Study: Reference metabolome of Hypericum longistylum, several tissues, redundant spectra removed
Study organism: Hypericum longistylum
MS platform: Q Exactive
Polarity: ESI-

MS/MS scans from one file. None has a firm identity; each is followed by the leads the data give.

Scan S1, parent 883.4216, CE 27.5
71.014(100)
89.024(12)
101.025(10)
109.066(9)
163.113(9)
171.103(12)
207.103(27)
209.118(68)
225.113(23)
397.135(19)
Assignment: By mass alone: 171.103 C9H15O3-, 163.113 C11H15O-, 109.066 C7H9O-, 101.025 C4H5O3-, 89.024 C3H5O3-, 71.014 C3H3O2-.

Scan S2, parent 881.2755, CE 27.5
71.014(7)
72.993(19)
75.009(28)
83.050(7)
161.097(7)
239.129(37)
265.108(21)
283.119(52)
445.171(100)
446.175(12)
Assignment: By mass alone: 83.050 C5H7O-, 75.009 C2H3O3-, 72.993 C2HO3-, 71.014 C3H3O2-.

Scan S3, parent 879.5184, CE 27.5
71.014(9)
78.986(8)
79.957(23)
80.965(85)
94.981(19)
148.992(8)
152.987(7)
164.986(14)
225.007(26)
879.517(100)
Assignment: Tentative composition C44H79O15S-. (p = 0.63).
Peak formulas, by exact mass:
71.014 = C3H3O2-
78.986 = CH3O2S-
80.965 = HO3S-
94.981 = CH3O3S-
148.992 = C4H5O4S-
152.987 = C3H5O5S-
164.986 = C4H5O5S-
225.007 = C6H9O7S-
879.517 = C44H79O15S- (precursor)

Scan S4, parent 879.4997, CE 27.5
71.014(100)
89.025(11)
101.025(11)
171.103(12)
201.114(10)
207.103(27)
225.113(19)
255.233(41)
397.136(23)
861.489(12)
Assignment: C43H75O18-; most likely C43H76O18 as [M-H]-. No structure assigned. (p = 0.88).
Peak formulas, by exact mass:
71.014 = C3H3O2-
89.025 = C3H5O3-
101.025 = C4H5O3-
171.103 = C9H15O3-
201.114 = C10H17O4-
207.103 = C12H15O3-
225.113 = C12H17O4-
255.233 = C16H31O2-
397.136 = C15H25O12-
861.489 = C43H73O17-

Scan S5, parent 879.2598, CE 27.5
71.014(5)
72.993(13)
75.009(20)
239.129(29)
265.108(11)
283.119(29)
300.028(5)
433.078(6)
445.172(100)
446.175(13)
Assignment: By mass alone: 75.009 C2H3O3-, 72.993 C2HO3-.

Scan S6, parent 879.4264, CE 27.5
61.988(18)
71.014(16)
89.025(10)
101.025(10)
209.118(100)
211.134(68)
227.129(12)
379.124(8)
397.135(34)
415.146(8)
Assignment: By mass alone: 101.025 C4H5O3-, 89.025 C3H5O3-, 71.014 C3H3O2-.

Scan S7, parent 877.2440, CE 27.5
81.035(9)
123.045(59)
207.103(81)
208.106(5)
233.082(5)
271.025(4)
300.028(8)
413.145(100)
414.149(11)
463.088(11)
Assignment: By mass alone: 123.045 C7H7O2-, 81.035 C5H5O-.

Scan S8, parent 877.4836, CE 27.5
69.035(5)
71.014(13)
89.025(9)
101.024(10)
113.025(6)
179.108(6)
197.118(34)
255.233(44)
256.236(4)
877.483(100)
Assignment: Tentative composition C43H73O18-. (p = 0.59).
Peak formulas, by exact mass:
69.035 = C4H5O-
71.014 = C3H3O2-
89.025 = C3H5O3-
101.024 = C4H5O3-
113.025 = C5H5O3-
179.108 = C11H15O2-
197.118 = C11H17O3-
255.233 = C16H31O2-
877.483 = C43H73O18- (precursor)

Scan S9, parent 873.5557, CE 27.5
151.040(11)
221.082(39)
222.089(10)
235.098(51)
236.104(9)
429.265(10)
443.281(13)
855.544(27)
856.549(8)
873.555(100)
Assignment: Unknown.

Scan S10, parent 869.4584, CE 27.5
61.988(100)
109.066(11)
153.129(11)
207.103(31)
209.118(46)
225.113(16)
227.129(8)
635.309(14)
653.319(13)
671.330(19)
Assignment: Tentative composition C50H65N2O11-. (p = 0.58).
Peak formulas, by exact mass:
109.066 = C7H9O-
153.129 = C10H17O-
207.103 = C12H15O3-
209.118 = C12H17O3-
225.113 = C12H17O4-
227.129 = C12H19O4-
635.309 = C36H45NO9-•
653.319 = C36H47NO10-•
671.330 = C36H49NO11-•

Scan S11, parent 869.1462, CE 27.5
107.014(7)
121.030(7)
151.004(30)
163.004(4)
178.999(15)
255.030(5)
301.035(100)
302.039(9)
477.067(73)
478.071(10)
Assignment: Tentative composition C36H37O23S-. (p = 0.58).
Peak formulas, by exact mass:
121.030 = C7H5O2-
301.035 = C15H9O7-

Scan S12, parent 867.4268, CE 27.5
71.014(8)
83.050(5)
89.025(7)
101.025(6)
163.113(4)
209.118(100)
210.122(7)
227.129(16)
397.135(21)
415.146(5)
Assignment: By mass alone: 101.025 C4H5O3-, 89.025 C3H5O3-, 83.050 C5H7O-, 71.014 C3H3O2-.

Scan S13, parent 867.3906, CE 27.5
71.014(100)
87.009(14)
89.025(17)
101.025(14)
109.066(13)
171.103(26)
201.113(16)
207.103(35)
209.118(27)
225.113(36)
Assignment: By mass alone: 171.103 C9H15O3-, 109.066 C7H9O-, 101.025 C4H5O3-, 89.025 C3H5O3-, 87.009 C3H3O3-, 71.014 C3H3O2-. Commonly read as 89.025 (lactate), though other structures fit.

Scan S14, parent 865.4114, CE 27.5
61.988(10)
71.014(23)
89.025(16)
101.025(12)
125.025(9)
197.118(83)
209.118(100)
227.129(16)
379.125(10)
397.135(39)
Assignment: By mass alone: 125.025 C6H5O3-, 101.025 C4H5O3-, 89.025 C3H5O3-, 71.014 C3H3O2-. Commonly read as 89.025 (lactate), though other structures fit.

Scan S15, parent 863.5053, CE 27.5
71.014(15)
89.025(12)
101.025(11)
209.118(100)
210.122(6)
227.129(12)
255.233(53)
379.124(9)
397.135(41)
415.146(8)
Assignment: Tentative composition C43H75O17-. (p = 0.62).
Peak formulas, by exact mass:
71.014 = C3H3O2-
89.025 = C3H5O3-
101.025 = C4H5O3-
209.118 = C12H17O3-
227.129 = C12H19O4-
255.233 = C16H31O2-
379.124 = C15H23O11-
397.135 = C15H25O12-
415.146 = C15H27O13-
